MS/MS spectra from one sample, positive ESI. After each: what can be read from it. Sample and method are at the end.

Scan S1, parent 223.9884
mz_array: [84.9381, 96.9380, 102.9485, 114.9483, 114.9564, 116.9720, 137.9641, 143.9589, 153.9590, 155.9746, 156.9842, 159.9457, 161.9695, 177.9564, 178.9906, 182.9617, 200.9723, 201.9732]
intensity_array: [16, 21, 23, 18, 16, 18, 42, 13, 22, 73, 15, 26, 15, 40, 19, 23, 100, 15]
Likely inorganic or metal-containing ion. Estimated probability 0.80. It comes off at 338 s.

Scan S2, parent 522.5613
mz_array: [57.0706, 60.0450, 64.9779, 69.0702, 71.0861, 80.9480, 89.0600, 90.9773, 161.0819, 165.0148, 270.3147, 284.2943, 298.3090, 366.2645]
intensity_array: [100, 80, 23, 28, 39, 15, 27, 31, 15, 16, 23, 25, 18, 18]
Fragments with one fitting formula: 161.0819 C8H9N4+, 89.0600 C4H9O2+, 69.0702 C5H9+. It comes off at 328 s.

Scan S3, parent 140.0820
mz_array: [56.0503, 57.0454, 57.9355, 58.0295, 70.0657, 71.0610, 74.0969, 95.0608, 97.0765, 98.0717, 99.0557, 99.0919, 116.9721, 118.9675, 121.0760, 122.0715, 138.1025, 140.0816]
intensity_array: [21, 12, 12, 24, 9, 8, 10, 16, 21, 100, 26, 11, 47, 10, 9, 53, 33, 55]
ann: ["C3H6N+ (C3H4N2O lost)", "C2H5N2+ (C4H5NO lost)", null, "C2H4NO+ (C4H6N2 lost)", "C4H8N+ (C2H2N2O lost)", "C3H7N2+ (C3H3NO lost)", null, "C5H7N2+ (CH3NO lost)", "C5H9N2+ (HNCO lost)", "C4H8N3+ (C2H2O lost)", "C4H7N2O+ (C2H3N lost)", null, null, null, null, "C6H8N3+ (H2O lost)", null, "C6H10N3O+ (precursor)"]
C6H10N3O+; most likely C6H9N3O as [M+H]+. No structure assigned. Estimated probability 0.86. It comes off at 331 s.

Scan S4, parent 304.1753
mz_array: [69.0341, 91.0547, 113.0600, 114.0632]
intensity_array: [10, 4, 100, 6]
ann: ["C4H5O+ (*C(=O)C(=C)C)", "C7H7+", "C6H9O2+ (*CCOC(=O)C(=C)C)", null]
[M+NH4]+ of C14H22O6, probably C=C(C)C(=O)OCCOCCOCCOC(=O)C(=C)C. Likely class: Carboxylic acids and derivatives. Estimated probability 0.75. It comes off at 328 s.
Chance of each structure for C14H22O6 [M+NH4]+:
  C=C(C)C(=O)OCCOCCOCCOC(=O)C(=C)C 75%
  none of these 25%

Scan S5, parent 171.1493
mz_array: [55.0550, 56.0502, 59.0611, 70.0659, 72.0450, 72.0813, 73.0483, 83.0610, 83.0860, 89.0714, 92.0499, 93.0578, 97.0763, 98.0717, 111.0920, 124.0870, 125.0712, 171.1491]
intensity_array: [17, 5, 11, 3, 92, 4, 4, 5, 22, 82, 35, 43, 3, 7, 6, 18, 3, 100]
ann: ["C4H7+", "C3H6N+", "C2H7N2+", null, "C3H6NO+ (C6H13N lost)", "C4H10N+ (C5H9NO lost)", null, "C4H7N2+ (C5H12O lost)", "C6H11+ (C3H8N2O lost)", "C3H9N2O+ (C6H10 lost)", "C6H6N+ (C3H13NO lost)", "C6H7N+•", null, null, "C6H11N2+ (C3H8O lost)", null, null, "C9H19N2O+ (precursor)"]
C9H19N2O+; most likely C9H18N2O as [M+H]+. No structure assigned. Estimated probability 0.88. It comes off at 328 s.
Chance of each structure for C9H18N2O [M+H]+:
  3-Cyclohexyl-1,1-dimethylurea, CN(C)C(=O)NC1CCCCC1 35%
  none of these 65%

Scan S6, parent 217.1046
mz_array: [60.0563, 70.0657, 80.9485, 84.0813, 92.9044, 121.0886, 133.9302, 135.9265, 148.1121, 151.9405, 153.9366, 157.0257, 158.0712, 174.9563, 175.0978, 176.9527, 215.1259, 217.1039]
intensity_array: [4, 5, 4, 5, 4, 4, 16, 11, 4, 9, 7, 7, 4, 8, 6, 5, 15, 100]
Fragments with one fitting formula: 84.0813 C5H10N+. It comes off at 339 s.

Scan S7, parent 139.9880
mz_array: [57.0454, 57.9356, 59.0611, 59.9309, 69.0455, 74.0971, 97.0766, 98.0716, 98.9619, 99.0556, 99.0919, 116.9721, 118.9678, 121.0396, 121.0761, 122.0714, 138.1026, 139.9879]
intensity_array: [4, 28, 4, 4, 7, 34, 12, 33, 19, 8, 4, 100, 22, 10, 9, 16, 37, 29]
Likely inorganic or metal-containing ion. A better scan would help confirm this. Estimated probability 0.78. It comes off at 335 s.

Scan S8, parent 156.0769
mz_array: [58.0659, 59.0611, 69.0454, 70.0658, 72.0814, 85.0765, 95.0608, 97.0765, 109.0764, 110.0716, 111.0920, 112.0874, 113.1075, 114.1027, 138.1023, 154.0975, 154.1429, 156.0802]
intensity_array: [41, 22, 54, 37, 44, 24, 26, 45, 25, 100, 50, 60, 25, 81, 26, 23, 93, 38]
ann: ["C3H8N+ (C3H2N2O2 lost)", "C2H7N2+ (C4H3NO2 lost)", "C3H5N2+ (C3H5NO2 lost)", "C4H8N+ (C2H2N2O2 lost)", "C4H10N+ (C2N2O2 lost)", "C4H9N2+ (C2HNO2 lost)", "C5H7N2+ (CH3NO2 lost)", "C5H9N2+ (CHNO2 lost)", null, "C5H8N3+ (CH2O2 lost)", null, "C5H10N3+ (CO2 lost)", null, null, null, null, null, null]
[M+H]+ of C6H9N3O2; best candidate, uncertain: histidine, NC(Cc1c[nH]cn1)C(=O)O. Estimated probability 0.60. It comes off at 330 s.
Chance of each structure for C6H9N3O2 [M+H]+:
  histidine, NC(Cc1c[nH]cn1)C(=O)O 60%
  none of these 40%

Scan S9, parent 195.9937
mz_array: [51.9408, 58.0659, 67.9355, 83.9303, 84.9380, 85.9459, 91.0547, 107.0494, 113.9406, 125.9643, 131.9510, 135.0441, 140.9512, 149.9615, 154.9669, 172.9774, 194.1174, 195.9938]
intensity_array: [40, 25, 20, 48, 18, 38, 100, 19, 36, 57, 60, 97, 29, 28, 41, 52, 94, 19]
Likely inorganic or metal-containing ion. Estimated probability 0.80. It comes off at 336 s.

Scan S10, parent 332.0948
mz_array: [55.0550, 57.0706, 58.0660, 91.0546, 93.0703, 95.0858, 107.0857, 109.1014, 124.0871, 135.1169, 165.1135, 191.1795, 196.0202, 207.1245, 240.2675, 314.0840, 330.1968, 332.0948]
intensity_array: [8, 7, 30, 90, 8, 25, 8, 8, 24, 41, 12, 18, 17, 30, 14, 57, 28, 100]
ann: ["C4H7+", "C4H9+", "C3H8N+", "C7H7+", "C7H9+", "C7H11+", "C8H11+", "C8H13+", null, null, null, null, null, null, null, "C11H17NNaO8+ (H2O lost)", null, "C11H19NNaO9+ (precursor)"]
[M+Na]+ of C11H19NO9; best candidate, uncertain: N-acetylneuraminate, CC(=O)NC1C(O)CC(O)(C(=O)O)OC1C(O)C(O)CO. This ion alone may not settle the call. Estimated probability 0.56. It comes off at 330 s.

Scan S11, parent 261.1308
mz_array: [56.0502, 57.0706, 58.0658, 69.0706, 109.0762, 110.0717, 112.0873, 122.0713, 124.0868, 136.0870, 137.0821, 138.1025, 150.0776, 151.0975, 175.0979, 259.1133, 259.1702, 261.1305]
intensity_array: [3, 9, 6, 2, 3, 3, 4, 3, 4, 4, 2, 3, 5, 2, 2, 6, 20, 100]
Fragments with one fitting formula: 151.0975 C7H11N4+, 138.1025 C7H12N3+, 137.0821 C6H9N4+, 136.0870 C7H10N3+, 124.0868 C6H10N3+, 122.0713 C6H8N3+, 112.0873 C5H10N3+, 110.0717 C5H8N3+, 109.0762 C6H9N2+. It comes off at 329 s.

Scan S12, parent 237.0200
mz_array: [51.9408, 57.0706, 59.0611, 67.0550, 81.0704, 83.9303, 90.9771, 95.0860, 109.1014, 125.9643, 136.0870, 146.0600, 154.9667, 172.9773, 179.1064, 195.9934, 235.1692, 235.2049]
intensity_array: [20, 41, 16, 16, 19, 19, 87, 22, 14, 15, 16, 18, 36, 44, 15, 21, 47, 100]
Unassigned. It comes off at 337 s.

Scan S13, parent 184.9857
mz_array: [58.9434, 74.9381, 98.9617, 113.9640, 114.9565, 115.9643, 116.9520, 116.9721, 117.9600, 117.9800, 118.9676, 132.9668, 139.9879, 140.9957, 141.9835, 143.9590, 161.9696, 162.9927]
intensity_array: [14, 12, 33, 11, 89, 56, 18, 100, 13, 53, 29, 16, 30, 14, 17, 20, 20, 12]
Likely inorganic or metal-containing ion. Estimated probability 0.80. It comes off at 332 s.

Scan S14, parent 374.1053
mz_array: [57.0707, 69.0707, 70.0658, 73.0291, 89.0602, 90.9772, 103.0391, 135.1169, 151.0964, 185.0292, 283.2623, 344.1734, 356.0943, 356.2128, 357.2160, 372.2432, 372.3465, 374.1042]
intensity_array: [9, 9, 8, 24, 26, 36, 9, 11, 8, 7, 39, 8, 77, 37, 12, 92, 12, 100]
Best ion formula, uncertain: C13H21NNaO10+. A better scan would help confirm this. It comes off at 328 s.

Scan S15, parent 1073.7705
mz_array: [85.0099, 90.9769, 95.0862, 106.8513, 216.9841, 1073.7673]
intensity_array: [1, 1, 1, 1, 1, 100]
Likely siloxane background ion. A better scan would help confirm this. Estimated probability 0.93. It comes off at 330 s.

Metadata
Sample origin: Mus musculus
Instrument: Q Exactive
Run type: standard
Method: C8 column, positive mode, Q Exactive
Data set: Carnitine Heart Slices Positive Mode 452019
